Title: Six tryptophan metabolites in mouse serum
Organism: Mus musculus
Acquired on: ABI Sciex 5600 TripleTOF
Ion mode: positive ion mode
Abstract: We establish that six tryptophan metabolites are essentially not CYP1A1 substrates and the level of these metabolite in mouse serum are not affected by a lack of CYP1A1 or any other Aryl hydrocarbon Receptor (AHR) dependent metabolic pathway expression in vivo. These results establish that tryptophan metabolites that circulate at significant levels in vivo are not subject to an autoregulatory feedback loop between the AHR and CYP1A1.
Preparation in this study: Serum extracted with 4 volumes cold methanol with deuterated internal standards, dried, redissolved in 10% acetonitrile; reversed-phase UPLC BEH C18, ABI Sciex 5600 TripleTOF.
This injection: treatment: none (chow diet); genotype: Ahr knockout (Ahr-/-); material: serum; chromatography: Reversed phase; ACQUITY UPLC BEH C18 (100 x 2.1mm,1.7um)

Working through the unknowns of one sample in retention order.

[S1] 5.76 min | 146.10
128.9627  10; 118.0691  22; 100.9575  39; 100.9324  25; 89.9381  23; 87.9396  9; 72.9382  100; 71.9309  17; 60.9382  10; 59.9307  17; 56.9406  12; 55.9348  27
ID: Reads as inorganic or metal-containing ion. Estimated probability 0.80.

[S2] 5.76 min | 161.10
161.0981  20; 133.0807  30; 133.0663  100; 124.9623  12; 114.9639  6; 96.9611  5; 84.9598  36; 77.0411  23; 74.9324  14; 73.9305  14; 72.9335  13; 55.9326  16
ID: Reads as inorganic or metal-containing ion. This scan alone may not settle the call. Estimated probability 0.78. The spectrum may be mixed.

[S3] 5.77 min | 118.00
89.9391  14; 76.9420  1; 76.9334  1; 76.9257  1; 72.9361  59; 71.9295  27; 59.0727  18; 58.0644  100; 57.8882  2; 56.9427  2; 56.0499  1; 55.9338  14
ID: Reads as inorganic or metal-containing ion. Estimated probability 0.80.

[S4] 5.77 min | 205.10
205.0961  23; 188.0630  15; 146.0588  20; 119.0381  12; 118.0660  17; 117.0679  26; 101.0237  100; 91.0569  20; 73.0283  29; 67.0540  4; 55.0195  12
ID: Reads as inorganic or metal-containing ion. This scan alone may not settle the call. Estimated probability 0.78.

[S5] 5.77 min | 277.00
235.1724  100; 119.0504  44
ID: Reads as inorganic or metal-containing ion. This scan alone may not settle the call. Estimated probability 0.78.

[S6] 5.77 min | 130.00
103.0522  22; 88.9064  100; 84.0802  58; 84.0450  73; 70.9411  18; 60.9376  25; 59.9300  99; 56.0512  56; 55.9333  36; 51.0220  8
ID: Reads as inorganic or metal-containing ion. This scan alone may not settle the call. Estimated probability 0.78.

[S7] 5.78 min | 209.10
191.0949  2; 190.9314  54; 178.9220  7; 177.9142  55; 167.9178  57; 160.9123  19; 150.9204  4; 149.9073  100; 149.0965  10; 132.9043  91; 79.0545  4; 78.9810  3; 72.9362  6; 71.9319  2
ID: Reads as inorganic or metal-containing ion. Estimated probability 0.80.

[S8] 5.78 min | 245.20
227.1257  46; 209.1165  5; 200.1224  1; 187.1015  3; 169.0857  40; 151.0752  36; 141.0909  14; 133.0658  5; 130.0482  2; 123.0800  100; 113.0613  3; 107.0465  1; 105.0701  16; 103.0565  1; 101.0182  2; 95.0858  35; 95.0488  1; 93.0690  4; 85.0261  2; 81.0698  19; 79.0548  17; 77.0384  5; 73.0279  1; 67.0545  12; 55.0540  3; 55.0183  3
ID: Reads as inorganic or metal-containing ion. This scan alone may not settle the call. Estimated probability 0.78.

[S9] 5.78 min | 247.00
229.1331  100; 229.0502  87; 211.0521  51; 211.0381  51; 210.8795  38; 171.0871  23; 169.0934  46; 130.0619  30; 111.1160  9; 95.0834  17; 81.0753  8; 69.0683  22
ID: Reads as inorganic or metal-containing ion. This scan alone may not settle the call. Estimated probability 0.78.

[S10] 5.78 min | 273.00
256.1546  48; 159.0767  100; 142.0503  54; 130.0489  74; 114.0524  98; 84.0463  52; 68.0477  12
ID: Unassigned.

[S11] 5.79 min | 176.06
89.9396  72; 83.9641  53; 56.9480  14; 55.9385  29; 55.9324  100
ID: Reads as inorganic or metal-containing ion. This scan alone may not settle the call. Estimated probability 0.78.

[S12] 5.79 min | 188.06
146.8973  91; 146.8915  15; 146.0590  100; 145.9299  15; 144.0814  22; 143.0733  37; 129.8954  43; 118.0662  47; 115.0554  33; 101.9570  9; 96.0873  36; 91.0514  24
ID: Reads as inorganic or metal-containing ion. This scan alone may not settle the call. Estimated probability 0.78.

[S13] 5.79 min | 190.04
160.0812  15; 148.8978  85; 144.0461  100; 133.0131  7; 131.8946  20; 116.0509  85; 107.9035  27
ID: Reads as inorganic or metal-containing ion. This scan alone may not settle the call. Estimated probability 0.78.

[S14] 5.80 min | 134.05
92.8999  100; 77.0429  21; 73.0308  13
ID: Reads as inorganic or metal-containing ion. This scan alone may not settle the call. Estimated probability 0.78.

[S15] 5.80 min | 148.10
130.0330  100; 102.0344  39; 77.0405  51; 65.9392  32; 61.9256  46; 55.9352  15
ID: Reads as inorganic or metal-containing ion. This scan alone may not settle the call. Estimated probability 0.78.
